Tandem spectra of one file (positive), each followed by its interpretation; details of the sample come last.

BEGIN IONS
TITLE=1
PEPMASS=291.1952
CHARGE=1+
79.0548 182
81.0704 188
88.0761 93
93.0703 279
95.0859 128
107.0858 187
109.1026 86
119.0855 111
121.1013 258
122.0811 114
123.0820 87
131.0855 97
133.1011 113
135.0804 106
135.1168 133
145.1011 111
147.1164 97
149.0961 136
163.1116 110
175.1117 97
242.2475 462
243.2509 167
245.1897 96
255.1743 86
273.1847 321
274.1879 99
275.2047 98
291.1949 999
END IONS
Composition C18H27O3+; not identified further. Observed at 4.5 min.

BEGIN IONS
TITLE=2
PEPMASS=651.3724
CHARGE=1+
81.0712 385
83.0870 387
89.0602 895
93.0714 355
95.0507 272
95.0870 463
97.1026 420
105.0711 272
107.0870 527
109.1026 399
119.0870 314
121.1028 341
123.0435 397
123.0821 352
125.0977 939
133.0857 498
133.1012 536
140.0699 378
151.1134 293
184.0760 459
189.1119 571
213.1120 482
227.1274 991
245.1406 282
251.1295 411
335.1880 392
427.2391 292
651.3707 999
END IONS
By mass alone: 89.0602 C4H9O2+. Often a marker: 89.0602 (polyethylene glycol unit); isomers are possible. Observed at 4.6 min.

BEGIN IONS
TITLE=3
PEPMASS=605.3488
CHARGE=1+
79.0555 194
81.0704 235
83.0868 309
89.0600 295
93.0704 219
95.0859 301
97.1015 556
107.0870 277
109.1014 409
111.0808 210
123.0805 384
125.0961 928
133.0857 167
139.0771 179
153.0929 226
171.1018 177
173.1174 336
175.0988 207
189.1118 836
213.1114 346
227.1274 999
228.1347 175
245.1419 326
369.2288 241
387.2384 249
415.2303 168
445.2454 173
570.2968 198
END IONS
Ion formula probably C30H53O12+. Observed at 4.6 min.

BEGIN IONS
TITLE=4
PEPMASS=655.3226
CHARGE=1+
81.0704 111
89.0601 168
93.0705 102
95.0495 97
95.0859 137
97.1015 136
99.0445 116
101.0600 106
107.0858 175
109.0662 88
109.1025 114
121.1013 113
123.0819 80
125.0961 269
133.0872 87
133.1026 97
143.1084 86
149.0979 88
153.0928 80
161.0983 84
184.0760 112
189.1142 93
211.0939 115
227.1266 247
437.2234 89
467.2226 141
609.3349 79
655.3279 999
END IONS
By mass alone: 125.0961 C8H13O+, 121.1013 C9H13+, 107.0858 C8H11+, 99.0445 C5H7O2+, 97.1015 C7H13+, 95.0859 C7H11+, 89.0601 C4H9O2+, 81.0704 C6H9+. Often a marker: 89.0601 (polyethylene glycol unit); isomers are possible. Observed at 4.7 min.

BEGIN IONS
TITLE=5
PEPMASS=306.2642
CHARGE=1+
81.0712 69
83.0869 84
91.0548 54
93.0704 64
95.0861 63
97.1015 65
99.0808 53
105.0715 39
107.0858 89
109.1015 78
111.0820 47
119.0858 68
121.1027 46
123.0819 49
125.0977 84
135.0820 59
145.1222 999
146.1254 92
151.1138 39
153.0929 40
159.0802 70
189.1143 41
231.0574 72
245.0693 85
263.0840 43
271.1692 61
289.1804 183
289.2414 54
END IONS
Ion formula probably C16H36NO4+. This ion alone may not settle the call. Observed at 4.6 min.

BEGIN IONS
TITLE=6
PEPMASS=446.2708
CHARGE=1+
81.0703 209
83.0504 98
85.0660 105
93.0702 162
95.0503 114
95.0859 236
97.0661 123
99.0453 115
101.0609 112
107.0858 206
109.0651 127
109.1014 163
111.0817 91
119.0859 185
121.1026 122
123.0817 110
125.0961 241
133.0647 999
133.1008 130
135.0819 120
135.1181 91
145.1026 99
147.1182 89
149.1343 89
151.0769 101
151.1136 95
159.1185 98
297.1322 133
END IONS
By mass alone: 125.0961 C8H13O+, 119.0859 C9H11+, 109.1014 C8H13+, 109.0651 C7H9O+, 107.0858 C8H11+, 95.0859 C7H11+, 93.0702 C7H9+, 81.0703 C6H9+. Observed at 4.8 min.

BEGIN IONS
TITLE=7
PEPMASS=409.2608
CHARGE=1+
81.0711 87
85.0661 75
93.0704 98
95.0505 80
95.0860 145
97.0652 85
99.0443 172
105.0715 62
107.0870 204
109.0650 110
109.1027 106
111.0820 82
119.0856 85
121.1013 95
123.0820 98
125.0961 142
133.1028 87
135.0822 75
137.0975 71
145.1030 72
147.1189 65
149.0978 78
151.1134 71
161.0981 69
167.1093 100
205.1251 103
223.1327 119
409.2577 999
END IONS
By mass alone: 125.0961 C8H13O+, 121.1013 C9H13+, 119.0856 C9H11+, 109.0650 C7H9O+, 99.0443 C5H7O2+, 97.0652 C6H9O+, 95.0860 C7H11+, 93.0704 C7H9+. Observed at 4.7 min.

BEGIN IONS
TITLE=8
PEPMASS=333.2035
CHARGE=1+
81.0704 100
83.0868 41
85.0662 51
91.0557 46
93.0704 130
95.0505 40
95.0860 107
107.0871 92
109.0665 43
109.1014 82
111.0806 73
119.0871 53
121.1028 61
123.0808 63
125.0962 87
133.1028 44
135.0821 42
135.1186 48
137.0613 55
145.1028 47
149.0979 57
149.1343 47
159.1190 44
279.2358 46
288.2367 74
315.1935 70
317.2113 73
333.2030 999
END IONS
Composition C18H30NaO4+; not identified further. This ion alone may not settle the call. Observed at 4.6 min.

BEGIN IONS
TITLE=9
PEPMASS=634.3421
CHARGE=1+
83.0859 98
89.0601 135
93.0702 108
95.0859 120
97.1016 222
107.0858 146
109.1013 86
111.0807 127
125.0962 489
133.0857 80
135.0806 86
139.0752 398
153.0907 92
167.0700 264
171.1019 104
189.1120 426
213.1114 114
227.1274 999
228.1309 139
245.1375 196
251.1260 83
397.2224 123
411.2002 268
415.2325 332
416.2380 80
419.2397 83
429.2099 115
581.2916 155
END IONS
Ion formula probably C30H52NO13+. Observed at 4.5 min.

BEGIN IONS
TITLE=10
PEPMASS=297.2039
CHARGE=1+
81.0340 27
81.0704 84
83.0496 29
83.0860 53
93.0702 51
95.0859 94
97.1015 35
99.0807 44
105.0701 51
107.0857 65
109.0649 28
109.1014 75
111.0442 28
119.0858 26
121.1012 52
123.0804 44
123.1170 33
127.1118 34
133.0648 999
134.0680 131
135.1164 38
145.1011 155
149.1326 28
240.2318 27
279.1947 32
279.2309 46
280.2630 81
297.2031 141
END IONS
By mass alone: 95.0859 C7H11+, 93.0702 C7H9+, 83.0860 C6H11+, 81.0704 C6H9+. Observed at 4.6 min.

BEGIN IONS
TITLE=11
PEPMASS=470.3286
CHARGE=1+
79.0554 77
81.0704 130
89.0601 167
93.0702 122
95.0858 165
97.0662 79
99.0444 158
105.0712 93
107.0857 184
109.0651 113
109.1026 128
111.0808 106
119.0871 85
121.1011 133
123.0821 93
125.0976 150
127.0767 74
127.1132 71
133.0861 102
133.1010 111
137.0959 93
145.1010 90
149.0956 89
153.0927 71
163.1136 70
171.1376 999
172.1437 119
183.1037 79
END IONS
By mass alone: 121.1011 C9H13+, 109.0651 C7H9O+, 107.0857 C8H11+, 99.0444 C5H7O2+, 95.0858 C7H11+, 93.0702 C7H9+, 89.0601 C4H9O2+, 81.0704 C6H9+. Often a marker: 89.0601 (polyethylene glycol unit); isomers are possible. Observed at 4.6 min.

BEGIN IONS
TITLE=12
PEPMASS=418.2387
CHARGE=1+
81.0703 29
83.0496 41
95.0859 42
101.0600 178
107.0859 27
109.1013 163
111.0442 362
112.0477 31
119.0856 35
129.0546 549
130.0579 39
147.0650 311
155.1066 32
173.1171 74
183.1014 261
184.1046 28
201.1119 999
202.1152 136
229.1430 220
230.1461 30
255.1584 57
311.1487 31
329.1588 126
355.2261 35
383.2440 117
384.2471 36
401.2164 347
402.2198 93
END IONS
By mass alone: 129.0546 C6H9O3+, 111.0442 C6H7O2+, 109.1013 C8H13+, 101.0600 C5H9O2+. Observed at 4.8 min.

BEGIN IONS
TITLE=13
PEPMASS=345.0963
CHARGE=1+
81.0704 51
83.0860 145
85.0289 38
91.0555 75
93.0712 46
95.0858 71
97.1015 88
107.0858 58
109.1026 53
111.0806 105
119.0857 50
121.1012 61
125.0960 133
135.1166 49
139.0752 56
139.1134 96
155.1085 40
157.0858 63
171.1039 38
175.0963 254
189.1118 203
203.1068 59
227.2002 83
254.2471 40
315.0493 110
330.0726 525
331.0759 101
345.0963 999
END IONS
Assigned ions: 315.0493 C16H11O7+, 139.0752 C8H11O2+, 111.0806 C7H11O+, 107.0858 C8H11+, 95.0858 C7H11+, 83.0860 C6H11+. Ion C18H17O7+, likely [M+H]+ of C18H16O7; structure open. Observed at 4.8 min.

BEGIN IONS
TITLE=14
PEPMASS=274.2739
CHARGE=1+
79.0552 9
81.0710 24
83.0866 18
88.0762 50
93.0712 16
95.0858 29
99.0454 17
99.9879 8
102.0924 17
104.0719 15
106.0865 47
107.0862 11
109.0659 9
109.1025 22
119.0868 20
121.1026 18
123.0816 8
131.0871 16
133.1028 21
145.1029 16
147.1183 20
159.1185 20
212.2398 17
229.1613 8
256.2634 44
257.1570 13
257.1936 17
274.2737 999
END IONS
Fragments: 106.0865 C4H12NO2+, 88.0762 C4H10NO+. Composition C16H36NO2+; not identified further. Observed at 4.5 min.

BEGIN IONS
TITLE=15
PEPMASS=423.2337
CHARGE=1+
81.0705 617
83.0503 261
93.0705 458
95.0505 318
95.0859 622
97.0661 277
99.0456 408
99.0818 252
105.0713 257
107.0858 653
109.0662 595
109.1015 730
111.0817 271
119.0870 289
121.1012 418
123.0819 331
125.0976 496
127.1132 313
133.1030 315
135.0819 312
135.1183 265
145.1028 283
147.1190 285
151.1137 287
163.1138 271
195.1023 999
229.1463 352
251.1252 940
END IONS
By mass alone: 121.1012 C9H13+, 109.1015 C8H13+, 107.0858 C8H11+, 95.0859 C7H11+, 93.0705 C7H9+, 81.0705 C6H9+. Observed at 4.7 min.

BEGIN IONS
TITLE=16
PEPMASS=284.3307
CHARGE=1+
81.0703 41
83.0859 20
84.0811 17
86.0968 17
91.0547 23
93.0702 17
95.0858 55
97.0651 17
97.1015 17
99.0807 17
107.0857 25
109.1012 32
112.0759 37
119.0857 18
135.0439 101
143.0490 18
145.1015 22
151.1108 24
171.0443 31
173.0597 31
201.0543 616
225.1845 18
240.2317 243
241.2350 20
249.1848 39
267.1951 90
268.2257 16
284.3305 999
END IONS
By mass alone: 81.0703 C6H9+. Observed at 4.7 min.

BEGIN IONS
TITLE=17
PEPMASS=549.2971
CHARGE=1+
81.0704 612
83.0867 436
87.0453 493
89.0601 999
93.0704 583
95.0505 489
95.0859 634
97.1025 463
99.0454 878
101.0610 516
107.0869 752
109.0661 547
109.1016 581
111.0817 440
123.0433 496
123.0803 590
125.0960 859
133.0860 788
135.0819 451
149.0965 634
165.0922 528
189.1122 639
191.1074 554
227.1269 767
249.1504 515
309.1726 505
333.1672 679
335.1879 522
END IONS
By mass alone: 149.0965 C10H13O+, 125.0960 C8H13O+, 123.0803 C8H11O+, 109.1016 C8H13+, 95.0859 C7H11+, 93.0704 C7H9+, 89.0601 C4H9O2+, 81.0704 C6H9+. Often a marker: 89.0601 (polyethylene glycol unit); isomers are possible. Observed at 4.6 min.

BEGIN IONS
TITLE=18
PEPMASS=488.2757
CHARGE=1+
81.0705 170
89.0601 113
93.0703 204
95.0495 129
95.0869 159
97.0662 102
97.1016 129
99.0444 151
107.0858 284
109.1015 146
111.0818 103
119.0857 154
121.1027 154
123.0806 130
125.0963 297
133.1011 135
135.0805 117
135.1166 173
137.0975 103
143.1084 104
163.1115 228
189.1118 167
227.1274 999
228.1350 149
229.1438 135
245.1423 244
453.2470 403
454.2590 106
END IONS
By mass alone: 135.1166 C10H15+, 125.0963 C8H13O+, 119.0857 C9H11+, 109.1015 C8H13+, 107.0858 C8H11+, 99.0444 C5H7O2+, 93.0703 C7H9+, 81.0705 C6H9+. Observed at 4.5 min.

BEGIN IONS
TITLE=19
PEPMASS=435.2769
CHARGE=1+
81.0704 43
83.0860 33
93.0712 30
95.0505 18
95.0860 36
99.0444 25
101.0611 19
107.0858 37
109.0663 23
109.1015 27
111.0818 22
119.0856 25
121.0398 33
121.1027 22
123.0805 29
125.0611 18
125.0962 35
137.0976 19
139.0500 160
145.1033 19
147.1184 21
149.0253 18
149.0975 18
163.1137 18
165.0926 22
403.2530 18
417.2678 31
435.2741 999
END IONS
Precursor loses H2O to 417.2678, CH4O to 403.2530. By mass alone: 139.0500 C6H7N2O2+, 125.0962 C8H13O+, 123.0805 C8H11O+, 109.1015 C8H13+, 107.0858 C8H11+, 95.0860 C7H11+, 83.0860 C6H11+, 81.0704 C6H9+. Observed at 4.6 min.

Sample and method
Source given for the study: environmental samples
Instrument: Q Exactive
Study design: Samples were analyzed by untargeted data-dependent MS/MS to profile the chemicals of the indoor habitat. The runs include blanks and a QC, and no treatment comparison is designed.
Sample: setting: roommates apartment; extract: 50% ethanol swab; material: surface swab
Study: MS Human Habitat Group 4
